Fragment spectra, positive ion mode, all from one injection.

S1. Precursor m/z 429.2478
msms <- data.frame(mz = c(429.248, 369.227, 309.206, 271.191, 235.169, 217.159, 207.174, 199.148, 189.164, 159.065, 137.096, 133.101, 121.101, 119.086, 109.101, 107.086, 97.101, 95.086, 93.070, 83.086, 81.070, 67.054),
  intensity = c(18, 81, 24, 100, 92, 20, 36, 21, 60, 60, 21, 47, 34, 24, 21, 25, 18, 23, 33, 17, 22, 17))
Losses from the precursor: C2H4O2 to 369.227. Likely formula C22H36O8 ([M+H]+, ion C22H37O8+). It comes off at 359 s.

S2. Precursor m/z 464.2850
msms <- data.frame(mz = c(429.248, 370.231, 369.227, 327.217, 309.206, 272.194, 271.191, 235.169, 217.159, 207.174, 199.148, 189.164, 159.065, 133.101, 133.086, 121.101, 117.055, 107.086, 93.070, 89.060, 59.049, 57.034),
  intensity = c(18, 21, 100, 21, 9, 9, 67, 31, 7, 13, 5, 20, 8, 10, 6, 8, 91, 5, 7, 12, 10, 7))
Losses from the precursor: H2O + NH3 to 429.248. By mass alone: 133.101 C10H13+, 121.101 C9H13+, 117.055 C5H9O3+, 89.060 C4H9O2+, 59.049 C3H7O+. Ranked ion formulas (unconfirmed): C22H42NO9+, score 0.63. If right, neutral C22H38O9, [M+NH4]+. It comes off at 360 s.

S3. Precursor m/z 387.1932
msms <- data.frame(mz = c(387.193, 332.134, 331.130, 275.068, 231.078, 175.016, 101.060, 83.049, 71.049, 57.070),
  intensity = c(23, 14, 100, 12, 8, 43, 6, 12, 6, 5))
Losses from the precursor: C4H8 to 331.130. Tentative composition C21H27N2O5+. It comes off at 360 s.

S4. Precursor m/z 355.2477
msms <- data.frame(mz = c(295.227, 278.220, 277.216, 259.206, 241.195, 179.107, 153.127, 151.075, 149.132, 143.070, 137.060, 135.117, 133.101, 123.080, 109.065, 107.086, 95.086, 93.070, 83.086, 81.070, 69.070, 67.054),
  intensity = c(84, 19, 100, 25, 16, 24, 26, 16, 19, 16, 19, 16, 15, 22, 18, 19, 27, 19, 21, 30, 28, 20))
Losses from the precursor: C2H4O2 to 295.227. Likely formula C20H34O5 ([M+H]+, ion C20H35O5+). It comes off at 361 s.

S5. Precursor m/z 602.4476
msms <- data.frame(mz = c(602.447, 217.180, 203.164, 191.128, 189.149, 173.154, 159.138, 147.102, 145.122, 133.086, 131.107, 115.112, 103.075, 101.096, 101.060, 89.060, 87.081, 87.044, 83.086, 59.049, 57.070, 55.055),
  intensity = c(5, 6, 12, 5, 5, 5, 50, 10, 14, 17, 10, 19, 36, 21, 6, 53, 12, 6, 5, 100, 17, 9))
[M+NH4]+ of C29H60O11; a weak lead is CCCCCOCCOCCOCCOCCOCCOCCOCCOCCOCCOCCOCCCC or something close to it. It comes off at 362 s.

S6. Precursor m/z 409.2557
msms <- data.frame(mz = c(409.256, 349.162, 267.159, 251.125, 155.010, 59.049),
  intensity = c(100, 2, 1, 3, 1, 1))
Tentative composition C21H38NaO6+. It comes off at 363 s.

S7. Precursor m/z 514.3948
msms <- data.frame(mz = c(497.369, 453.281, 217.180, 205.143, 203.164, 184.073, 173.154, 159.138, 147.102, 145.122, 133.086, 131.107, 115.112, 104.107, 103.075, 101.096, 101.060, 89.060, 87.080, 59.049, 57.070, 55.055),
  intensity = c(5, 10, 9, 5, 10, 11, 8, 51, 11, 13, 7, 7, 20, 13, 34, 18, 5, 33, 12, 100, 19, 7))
Tentative composition C25H56NO9+. It comes off at 363 s.

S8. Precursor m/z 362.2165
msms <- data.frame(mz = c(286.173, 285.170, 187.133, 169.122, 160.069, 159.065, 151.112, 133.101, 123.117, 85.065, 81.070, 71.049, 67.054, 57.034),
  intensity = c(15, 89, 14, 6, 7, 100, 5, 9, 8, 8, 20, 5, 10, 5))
Tentative composition C17H32NO7+. It comes off at 364 s.

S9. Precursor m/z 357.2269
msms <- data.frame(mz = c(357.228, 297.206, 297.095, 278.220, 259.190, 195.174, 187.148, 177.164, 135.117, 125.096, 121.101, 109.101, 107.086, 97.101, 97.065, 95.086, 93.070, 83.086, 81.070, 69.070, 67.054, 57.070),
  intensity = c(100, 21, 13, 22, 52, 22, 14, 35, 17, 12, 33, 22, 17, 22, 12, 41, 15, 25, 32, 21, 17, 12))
Losses from the precursor: C2H4O2 to 297.206, C6H10O5 to 195.174, C6H12O6 to 177.164. Tentative composition C19H33O6+. It comes off at 365 s.

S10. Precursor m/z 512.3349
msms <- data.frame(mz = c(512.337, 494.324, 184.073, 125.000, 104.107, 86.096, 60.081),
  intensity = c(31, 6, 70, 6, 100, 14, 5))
A weak lead: LPC 16:0;O, C24H50NO8P, [M+H]+. It comes off at 366 s.

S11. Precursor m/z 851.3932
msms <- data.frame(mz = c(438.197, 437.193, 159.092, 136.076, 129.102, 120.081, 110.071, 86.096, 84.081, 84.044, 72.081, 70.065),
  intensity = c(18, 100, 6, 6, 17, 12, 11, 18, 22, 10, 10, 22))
By mass alone: 129.102 C6H13N2O+, 120.081 C8H10N+, 86.096 C5H12N+, 84.081 C5H10N+, 70.065 C4H8N+. It comes off at 367 s.

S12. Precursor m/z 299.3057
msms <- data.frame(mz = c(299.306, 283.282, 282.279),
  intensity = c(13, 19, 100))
Losses from the precursor: NH3 to 282.279. [M+H]+ of C18H38N2O; a weak lead is N-(2-aminoethyl)hexadecanamide, CCCCCCCCCCCCCCCC(=O)NCCN or something close to it. It comes off at 368 s.
Possible structures for C18H38N2O [M+H]+ (probability): N-(2-aminoethyl)hexadecanamide, CCCCCCCCCCCCCCCC(=O)NCCN 60%; none of these 40%

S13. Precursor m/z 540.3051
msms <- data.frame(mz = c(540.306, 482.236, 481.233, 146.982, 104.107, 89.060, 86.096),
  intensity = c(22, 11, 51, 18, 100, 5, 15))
Losses from the precursor: C3H9N to 481.233. Likely formula C26H48NO7P ([M+Na]+, ion C26H48NNaO7P+). It comes off at 368 s.

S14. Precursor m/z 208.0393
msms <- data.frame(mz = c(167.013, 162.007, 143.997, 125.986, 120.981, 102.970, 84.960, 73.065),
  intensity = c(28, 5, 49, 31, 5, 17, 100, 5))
Probably not a sample metabolite as such: calcium adduct ion, CaC7H10N3O2+. It comes off at 368 s.

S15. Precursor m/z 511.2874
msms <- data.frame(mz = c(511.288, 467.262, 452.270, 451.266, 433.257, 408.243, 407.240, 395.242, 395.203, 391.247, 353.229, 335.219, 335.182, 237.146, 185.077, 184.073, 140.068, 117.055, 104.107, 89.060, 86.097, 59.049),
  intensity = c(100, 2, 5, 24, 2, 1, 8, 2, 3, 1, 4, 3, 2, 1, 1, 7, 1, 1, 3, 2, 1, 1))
Losses from the precursor: C2H4O2 to 451.266. By mass alone: 104.107 C5H14NO+, 89.060 C4H9O2+, 59.049 C3H7O+. It comes off at 369 s.

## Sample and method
Species: Baboon
MS platform: Q Exactive
Preparation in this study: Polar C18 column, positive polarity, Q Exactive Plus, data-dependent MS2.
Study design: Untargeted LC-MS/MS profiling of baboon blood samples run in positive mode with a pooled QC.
Run details: material: blood; method: Polar C18, positive polarity, Q Exactive Plus, ddMS2
Data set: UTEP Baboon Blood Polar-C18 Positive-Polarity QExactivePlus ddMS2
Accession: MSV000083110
